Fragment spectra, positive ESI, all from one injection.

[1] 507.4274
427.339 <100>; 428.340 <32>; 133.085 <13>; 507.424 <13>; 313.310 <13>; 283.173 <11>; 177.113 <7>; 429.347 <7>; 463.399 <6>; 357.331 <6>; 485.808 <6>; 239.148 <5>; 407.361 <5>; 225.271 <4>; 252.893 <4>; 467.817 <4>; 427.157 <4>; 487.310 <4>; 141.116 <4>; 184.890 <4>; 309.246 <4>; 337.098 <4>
Tentative composition C28H59O7+. (p = 0.56). Elutes at 8.0 min.
Structure candidates for C28H58O7 [M+H]+, most likely first: CCCCCCCCCCCCCCCCOCCOCCOCCOCCOCCOCCO 0.37 | not listed 0.63
Annotated peaks: m/z 239.148 C10H23O6+ | m/z 283.173 C12H27O7+ | m/z 313.310 C20H41O2+ (loss of C8H18O5) | m/z 357.331 C22H45O3+ (loss of C6H14O4) | m/z 427.339 C25H47O5+ (loss of C3H12O2) | m/z 463.399 C26H55O6+ (loss of C2H4O) | m/z 507.424 C28H59O7+ precursor

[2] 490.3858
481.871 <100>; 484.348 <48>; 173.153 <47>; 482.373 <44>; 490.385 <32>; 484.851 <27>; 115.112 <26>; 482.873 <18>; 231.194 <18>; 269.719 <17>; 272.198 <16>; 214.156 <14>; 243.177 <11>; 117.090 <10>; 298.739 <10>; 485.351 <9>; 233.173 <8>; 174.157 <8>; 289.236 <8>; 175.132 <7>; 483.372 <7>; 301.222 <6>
Tentative composition C30H52NO4+. A better scan would help confirm this. Much of the strong signal is not assigned to this ion. Elutes at 8.0 min.

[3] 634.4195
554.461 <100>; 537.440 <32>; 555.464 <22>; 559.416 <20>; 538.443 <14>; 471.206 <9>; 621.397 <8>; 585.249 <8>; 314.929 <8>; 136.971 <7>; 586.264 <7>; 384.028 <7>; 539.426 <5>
Tentative composition C29H64NO11S+. This ion alone may not settle the call. Elutes at 8.1 min.

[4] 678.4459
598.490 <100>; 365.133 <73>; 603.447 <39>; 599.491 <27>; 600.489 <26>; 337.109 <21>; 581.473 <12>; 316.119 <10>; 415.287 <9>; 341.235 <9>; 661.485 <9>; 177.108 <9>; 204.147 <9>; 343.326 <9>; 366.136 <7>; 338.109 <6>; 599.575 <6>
Tentative composition C31H68NO12S+. This ion alone may not settle the call. Elutes at 8.2 min.

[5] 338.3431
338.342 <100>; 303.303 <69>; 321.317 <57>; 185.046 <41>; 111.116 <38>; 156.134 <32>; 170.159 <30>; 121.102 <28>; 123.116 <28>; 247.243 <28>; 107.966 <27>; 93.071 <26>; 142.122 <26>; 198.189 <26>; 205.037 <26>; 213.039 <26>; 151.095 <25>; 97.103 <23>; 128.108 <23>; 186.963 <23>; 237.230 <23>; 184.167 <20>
A weak lead: FA 22:1 amide, C22H43NO, [M+H]+. Elutes at 8.4 min.

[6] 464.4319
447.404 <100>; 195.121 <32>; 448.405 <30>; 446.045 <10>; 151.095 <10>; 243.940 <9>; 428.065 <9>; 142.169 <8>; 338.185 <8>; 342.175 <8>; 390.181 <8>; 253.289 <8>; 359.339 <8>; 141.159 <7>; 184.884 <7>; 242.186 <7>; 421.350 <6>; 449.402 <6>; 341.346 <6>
[M+NH4]+ of C26H54O5; a weak lead is 2-[2-[2-(2-octadecoxyethoxy)ethoxy]ethoxy]ethanol, CCCCCCCCCCCCCCCCCCOCCOCCOCCOCCO or something close to it. (p = 0.60). Elutes at 8.6 min.
Structure candidates for C26H54O5 [M+NH4]+, most likely first: 2-[2-[2-(2-octadecoxyethoxy)ethoxy]ethoxy]ethanol, CCCCCCCCCCCCCCCCCCOCCOCCOCCOCCO 0.60 | not listed 0.40
Annotated peaks: m/z 151.095 C6H15O4+ | m/z 195.121 C8H19O5+ | m/z 253.289 C18H37+ | m/z 447.404 C26H55O5+ (loss of NH3)

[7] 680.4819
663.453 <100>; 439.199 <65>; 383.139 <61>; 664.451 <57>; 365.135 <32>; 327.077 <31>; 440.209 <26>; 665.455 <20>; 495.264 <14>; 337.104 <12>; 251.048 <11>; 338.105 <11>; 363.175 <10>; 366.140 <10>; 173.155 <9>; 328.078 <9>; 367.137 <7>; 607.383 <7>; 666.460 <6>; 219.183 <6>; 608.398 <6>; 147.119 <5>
Tentative composition C42H67NO4P+. (p = 0.84). Elutes at 8.8 min.
Annotated peaks: m/z 363.175 C27H23O+ | m/z 383.139 C22H24O4P+ | m/z 439.199 C26H32O4P+ | m/z 495.264 C30H40O4P+ (loss of C12H27N) | m/z 607.383 C38H56O4P+ (loss of C4H11N) | m/z 663.453 C42H64O4P+ (loss of NH3) | m/z 664.451 C41H63NO4P+ (loss of CH4)

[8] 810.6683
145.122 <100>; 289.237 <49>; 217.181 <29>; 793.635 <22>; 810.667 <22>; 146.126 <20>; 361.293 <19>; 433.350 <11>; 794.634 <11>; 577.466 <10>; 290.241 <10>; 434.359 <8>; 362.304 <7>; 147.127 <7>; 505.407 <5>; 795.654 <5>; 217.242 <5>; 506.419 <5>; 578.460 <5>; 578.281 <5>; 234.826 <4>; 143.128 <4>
Tentative composition C44H92NO11+. (p = 0.58). Elutes at 8.8 min.
Annotated peaks: m/z 145.122 C8H17O2+ | m/z 289.237 C16H33O4+ | m/z 361.293 C20H41O5+ | m/z 362.304 C23H40NO2+ | m/z 433.350 C24H49O6+ | m/z 434.359 C27H48NO3+ | m/z 505.407 C28H57O7+ | m/z 577.466 C32H65O8+ | m/z 578.460 C31H64NO8+ | m/z 793.635 C44H89O11+ (loss of NH3) | m/z 794.634 C43H88NO11+ (loss of CH4) | m/z 810.667 C44H92NO11+ precursor

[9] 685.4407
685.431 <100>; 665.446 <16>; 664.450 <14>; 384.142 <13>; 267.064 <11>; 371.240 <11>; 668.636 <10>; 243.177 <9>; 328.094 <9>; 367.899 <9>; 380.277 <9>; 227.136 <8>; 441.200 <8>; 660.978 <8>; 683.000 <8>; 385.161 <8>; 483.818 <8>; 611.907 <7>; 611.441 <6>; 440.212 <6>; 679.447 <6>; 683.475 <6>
Tentative composition C42H63NaO4P+. This ion alone may not settle the call. Elutes at 8.8 min.

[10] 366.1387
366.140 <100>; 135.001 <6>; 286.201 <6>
Tentative composition C20H22NaO5+. The selected precursor is its M+1 isotope peak. Elutes at 8.9 min.

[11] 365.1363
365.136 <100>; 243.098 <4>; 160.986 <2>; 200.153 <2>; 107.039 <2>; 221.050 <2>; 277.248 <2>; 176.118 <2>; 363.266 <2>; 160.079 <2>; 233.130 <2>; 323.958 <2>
Tentative composition C20H22NaO5+. A better scan would help confirm this. Elutes at 9.0 min.

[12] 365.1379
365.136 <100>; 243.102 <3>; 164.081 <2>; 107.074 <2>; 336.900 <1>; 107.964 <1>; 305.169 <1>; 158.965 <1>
Tentative composition C20H22NaO5+. A better scan would help confirm this. Elutes at 9.6 min.

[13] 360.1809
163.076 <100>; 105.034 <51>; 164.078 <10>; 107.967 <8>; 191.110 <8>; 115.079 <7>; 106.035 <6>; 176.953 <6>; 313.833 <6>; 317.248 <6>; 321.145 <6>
[M+NH4]+ of C20H22O5; best candidate, uncertain: Di(propylene glycol) dibenzoate, CC(COCC(C)OC(=O)c1ccccc1)OC(=O)c1ccccc1. Class: Benzene and substituted derivatives. A better scan would help confirm this. (p = 0.52). Elutes at 9.6 min.
Structure candidates for C20H22O5 [M+NH4]+, most likely first: Di(propylene glycol) dibenzoate, CC(COCC(C)OC(=O)c1ccccc1)OC(=O)c1ccccc1 0.52 | 2-(2-benzoyloxypropoxy)propyl benzoate, CC(COC(=O)c1ccccc1)OCC(C)OC(=O)c1ccccc1 0.09 | 2-(1-benzoyloxypropan-2-yloxy)propyl benzoate, CC(COC(=O)c1ccccc1)OC(C)COC(=O)c1ccccc1 0.04 | 3-(3-benzoyloxypropoxy)propyl benzoate, O=C(OCCCOCCCOC(=O)c1ccccc1)c1ccccc1 0.03 | not listed 0.32
Annotated peaks: m/z 105.034 C7H5O+ | m/z 163.076 C10H11O2+ (loss of C10H15NO3)

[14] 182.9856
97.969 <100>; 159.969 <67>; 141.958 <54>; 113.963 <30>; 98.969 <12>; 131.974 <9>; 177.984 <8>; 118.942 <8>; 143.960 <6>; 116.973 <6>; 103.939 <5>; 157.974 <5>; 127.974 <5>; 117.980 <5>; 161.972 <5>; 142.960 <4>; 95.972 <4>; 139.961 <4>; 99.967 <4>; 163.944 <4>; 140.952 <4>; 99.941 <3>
Likely inorganic or metal-containing ion. (p = 0.80). Elutes at 10.0 min.

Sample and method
Sample origin: Homo sapiens
Acquired on: maXis
Preparation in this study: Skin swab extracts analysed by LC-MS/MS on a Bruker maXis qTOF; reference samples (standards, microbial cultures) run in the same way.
Material: skin swab
Project: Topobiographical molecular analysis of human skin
